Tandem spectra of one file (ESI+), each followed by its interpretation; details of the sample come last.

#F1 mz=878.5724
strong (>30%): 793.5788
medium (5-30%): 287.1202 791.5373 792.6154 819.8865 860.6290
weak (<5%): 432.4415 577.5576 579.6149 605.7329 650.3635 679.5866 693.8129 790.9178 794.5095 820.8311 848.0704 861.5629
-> Tentative composition C45H85NO13P+. Class: Glycerophospholipids. This ion alone may not settle the call. (p = 0.87). RT 47.0 min.

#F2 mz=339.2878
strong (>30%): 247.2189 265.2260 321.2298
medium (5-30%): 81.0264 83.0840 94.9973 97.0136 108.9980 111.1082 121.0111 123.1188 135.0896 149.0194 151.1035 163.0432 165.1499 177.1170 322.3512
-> Composition C21H39O3+; not identified further. A better scan would help confirm this. Some main peaks are unassigned, so the spectrum may be mixed. RT 47.0 min.

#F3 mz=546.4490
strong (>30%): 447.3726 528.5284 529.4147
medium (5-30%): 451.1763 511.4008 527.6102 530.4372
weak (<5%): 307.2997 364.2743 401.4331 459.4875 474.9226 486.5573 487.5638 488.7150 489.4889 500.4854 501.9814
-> Tentative composition C34H60NO4+. A better scan would help confirm this. RT 44.8 min.

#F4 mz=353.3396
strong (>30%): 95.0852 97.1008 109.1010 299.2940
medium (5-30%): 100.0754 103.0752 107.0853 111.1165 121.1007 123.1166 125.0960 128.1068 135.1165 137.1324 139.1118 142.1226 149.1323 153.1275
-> Tentative composition C23H45O2+. (p = 0.88). RT 45.4 min.
Peak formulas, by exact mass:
95.0852 C7H11+
97.1008 C7H13+
103.0752 C5H11O2+
107.0853 C8H11+
109.1010 C8H13+
111.1165 C8H15+
121.1007 C9H13+
123.1166 C9H15+
125.0960 C8H13O+
135.1165 C10H15+
137.1324 C10H17+
139.1118 C9H15O+
149.1323 C11H17+
153.1275 C10H17O+
299.2940 C19H39O2+ (C4H6 lost)

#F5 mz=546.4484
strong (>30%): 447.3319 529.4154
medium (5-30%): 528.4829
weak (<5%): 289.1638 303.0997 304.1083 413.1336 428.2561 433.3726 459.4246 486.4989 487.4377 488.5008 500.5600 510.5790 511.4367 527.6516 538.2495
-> Tentative composition C34H60NO4+. A better scan would help confirm this. (p = 0.77). RT 46.0 min.
Peak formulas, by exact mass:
447.3319 C27H45NO4+•

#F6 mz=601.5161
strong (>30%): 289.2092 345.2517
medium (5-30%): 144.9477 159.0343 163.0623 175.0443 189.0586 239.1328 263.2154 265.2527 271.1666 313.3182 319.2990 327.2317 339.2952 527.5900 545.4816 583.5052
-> Composition C39H69O4+; not identified further. A better scan would help confirm this. Some main peaks are unassigned, so the spectrum may be mixed. RT 46.8 min.

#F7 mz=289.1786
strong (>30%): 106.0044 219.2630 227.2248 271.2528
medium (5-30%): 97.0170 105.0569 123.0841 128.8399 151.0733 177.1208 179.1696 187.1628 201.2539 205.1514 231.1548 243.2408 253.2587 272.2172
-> Tentative composition C18H25O3+. A better scan would help confirm this. Some main peaks are unassigned, so the spectrum may be mixed. RT 45.5 min.

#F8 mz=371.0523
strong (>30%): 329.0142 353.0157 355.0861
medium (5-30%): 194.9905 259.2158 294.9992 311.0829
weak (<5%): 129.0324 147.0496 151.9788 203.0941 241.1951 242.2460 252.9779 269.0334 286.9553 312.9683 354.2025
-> Reads as metal adduct ion. A better scan would help confirm this. (p = 0.76). RT 46.1 min.

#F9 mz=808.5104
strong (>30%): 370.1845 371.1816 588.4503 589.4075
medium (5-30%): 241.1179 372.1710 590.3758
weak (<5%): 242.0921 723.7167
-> Tentatively Irganox 3114, CC(C)(C)c1cc(Cn2c(=O)n(Cc3cc(C(C)(C)C)c(O)c(C(C)(C)C)c3)c(=O)n(Cc3cc(C(C)(C)C)c(O)c(C(C)(C)C)c3)c2=O)cc(C(C)(C)C)c1O (C48H69N3O6, [M+Na]+). The selected precursor is its M+2 isotope peak. (p = 0.58). RT 45.8 min.

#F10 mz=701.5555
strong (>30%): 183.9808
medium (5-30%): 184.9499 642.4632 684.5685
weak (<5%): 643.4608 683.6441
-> Composition C39H78N2O6P+; not identified further. A better scan would help confirm this. RT 45.6 min.

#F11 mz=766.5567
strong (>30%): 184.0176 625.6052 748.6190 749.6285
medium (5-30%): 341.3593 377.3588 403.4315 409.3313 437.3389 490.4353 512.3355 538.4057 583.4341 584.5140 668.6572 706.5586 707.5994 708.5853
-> Tentative composition C40H81NO10P+. A better scan would help confirm this. RT 47.0 min.

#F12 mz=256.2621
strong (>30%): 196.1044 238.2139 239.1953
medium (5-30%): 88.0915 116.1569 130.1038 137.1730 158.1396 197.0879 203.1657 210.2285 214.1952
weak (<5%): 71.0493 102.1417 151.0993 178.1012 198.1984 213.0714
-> Tentative composition C16H34NO+. Some main peaks are unassigned, so the spectrum may be mixed. RT 45.2 min.

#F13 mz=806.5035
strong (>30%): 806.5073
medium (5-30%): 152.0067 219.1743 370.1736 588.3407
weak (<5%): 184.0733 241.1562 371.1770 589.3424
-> [M+Na]+ of C48H69N3O6; a weak lead is CC(C)Cc1cc(Cn2c(=O)n(Cc3cc(CC(C)C)c(O)c(C(C)(C)C)c3)c(=O)n(Cc3cc(CC(C)C)c(O)c(C(C)(C)C)c3)c2=O)cc(C(C)(C)C)c1O or something close to it. Class: Benzene and substituted derivatives. (p = 0.51). RT 45.7 min.
Peak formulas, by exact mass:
152.0067 C3H3N3NaO3+
219.1743 C15H23O+
241.1562 C15H22NaO+
370.1736 C18H25N3NaO4+
806.5073 C48H69N3NaO6+ (precursor)
Ranked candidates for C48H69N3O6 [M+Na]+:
Irganox 3114, CC(C)(C)c1cc(Cn2c(=O)n(Cc3cc(C(C)(C)C)c(O)c(C(C)(C)C)c3)c(=O)n(Cc3cc(C(C)(C)C)c(O)c(C(C)(C)C)c3)c2=O)cc(C(C)(C)C)c1O: 30%
CC(C)Cc1cc(Cn2c(=O)n(Cc3cc(CC(C)C)c(O)c(C(C)(C)C)c3)c(=O)n(Cc3cc(CC(C)C)c(O)c(C(C)(C)C)c3)c2=O)cc(C(C)(C)C)c1O: 3%
none of these: 67%

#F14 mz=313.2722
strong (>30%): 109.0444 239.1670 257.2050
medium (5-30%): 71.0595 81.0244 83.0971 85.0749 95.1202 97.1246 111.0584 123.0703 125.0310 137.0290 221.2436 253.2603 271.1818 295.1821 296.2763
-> Composition C19H37O3+; not identified further. A better scan would help confirm this. Some main peaks are unassigned, so the spectrum may be mixed. RT 47.1 min.

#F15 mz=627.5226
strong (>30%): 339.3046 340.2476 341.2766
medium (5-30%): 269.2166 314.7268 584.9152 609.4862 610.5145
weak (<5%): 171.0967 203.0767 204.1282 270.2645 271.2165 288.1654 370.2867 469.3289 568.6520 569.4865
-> Tentative composition C41H69O4+. The selected precursor is its M+2 isotope peak. RT 45.7 min.

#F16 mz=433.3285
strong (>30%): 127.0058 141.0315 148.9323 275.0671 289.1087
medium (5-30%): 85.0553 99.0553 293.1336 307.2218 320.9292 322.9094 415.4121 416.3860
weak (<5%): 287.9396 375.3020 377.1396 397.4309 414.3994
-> Tentative composition C27H45O4+. A better scan would help confirm this. Some main peaks are unassigned, so the spectrum may be mixed. RT 45.3 min.

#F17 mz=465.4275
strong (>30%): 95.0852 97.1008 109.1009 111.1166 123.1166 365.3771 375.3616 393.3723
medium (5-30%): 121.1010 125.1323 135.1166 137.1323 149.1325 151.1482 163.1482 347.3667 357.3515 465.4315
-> Tentative composition C30H57O3+. (p = 0.58). RT 44.9 min.
Peak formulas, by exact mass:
95.0852 C7H11+
97.1008 C7H13+
109.1009 C8H13+
111.1166 C8H15+
121.1010 C9H13+
123.1166 C9H15+
125.1323 C9H17+
135.1166 C10H15+
137.1323 C10H17+
149.1325 C11H17+
151.1482 C11H19+
163.1482 C12H19+
347.3667 C25H47+ (C5H10O3 lost)
365.3771 C25H49O+ (C5H8O2 lost)
375.3616 C26H47O+ (C4H10O2 lost)
393.3723 C26H49O2+ (C4H8O lost)
465.4315 C30H57O3+ (precursor)

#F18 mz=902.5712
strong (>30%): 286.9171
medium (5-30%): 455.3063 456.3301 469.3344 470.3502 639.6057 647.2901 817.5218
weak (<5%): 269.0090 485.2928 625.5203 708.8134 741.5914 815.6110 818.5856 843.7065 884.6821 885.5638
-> Tentative composition C47H85NO13P+. This ion alone may not settle the call. Some main peaks are unassigned, so the spectrum may be mixed. RT 45.2 min.

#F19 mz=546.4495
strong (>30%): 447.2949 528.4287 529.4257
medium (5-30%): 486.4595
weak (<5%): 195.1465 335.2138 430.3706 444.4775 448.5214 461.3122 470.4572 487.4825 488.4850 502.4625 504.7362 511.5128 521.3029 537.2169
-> Tentative composition C34H60NO4+. RT 47.1 min.

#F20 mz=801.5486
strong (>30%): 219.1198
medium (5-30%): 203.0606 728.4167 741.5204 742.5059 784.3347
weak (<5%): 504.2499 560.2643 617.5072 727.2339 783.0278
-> Tentative composition C48H73N4O6+. This ion alone may not settle the call. RT 46.7 min.

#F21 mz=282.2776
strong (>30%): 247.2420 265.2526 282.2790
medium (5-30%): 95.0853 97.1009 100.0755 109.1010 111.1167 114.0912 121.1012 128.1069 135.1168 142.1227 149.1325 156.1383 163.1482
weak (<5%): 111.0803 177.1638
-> Tentatively the lipid FA 18:1 amide (C18H35NO, [M+H]+). (p = 0.61). RT 46.4 min.
Peak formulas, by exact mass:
95.0853 C7H11+ (C11H25NO lost)
97.1009 C7H13+ (C11H23NO lost)
100.0755 C5H10NO+ (C13H26 lost)
109.1010 C8H13+ (C10H23NO lost)
111.0803 C7H11O+ (C11H25N lost)
111.1167 C8H15+ (C10H21NO lost)
114.0912 C6H12NO+ (C12H24 lost)
121.1012 C9H13+ (C9H23NO lost)
128.1069 C7H14NO+ (C11H22 lost)
135.1168 C10H15+ (C8H21NO lost)
142.1227 C8H16NO+ (C10H20 lost)
149.1325 C11H17+ (C7H19NO lost)
156.1383 C9H18NO+ (C9H18 lost)
247.2420 C18H31+ (H2O + NH3 lost)
265.2526 C18H33O+ (NH3 lost)
282.2790 C18H36NO+ (precursor)

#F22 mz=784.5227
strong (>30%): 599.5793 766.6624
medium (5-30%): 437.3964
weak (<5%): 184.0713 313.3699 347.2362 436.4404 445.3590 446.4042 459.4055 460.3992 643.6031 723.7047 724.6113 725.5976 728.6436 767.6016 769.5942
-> Tentative composition C48H70N3O6+. This ion alone may not settle the call. Some main peaks are unassigned, so the spectrum may be mixed. RT 45.8 min.

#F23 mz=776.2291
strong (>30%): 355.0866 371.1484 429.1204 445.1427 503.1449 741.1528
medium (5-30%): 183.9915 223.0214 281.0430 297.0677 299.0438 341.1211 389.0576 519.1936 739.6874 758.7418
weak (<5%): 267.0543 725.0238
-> Reads as siloxane background ion. A better scan would help confirm this. (p = 0.93). RT 45.9 min.

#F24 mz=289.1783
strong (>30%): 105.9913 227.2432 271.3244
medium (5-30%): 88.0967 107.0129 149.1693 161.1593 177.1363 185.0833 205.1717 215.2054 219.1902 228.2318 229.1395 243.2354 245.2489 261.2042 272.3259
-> Tentative composition C18H25O3+. A better scan would help confirm this. Some main peaks are unassigned, so the spectrum may be mixed. RT 46.6 min.

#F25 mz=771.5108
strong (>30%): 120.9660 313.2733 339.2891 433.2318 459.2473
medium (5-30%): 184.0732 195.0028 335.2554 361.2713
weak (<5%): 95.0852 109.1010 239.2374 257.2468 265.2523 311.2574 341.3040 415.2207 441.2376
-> Tentative composition C40H77NaO10P+. RT 47.2 min.
Peak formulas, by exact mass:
195.0028 C3H9NaO6P+
313.2733 C19H37O3+
335.2554 C19H36NaO3+
339.2891 C21H39O3+
361.2713 C21H38NaO3+
433.2318 C19H39NaO7P+
459.2473 C21H41NaO7P+

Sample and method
Sample origin: Homo sapiens
Instrument: LTQ Orbitrap Velos
Method: lipidomics, positive mode
Time: 18 hours
Material: Calu-3 2B4 cells
Treatment: MERS-CoV delta16 mutant infection
Data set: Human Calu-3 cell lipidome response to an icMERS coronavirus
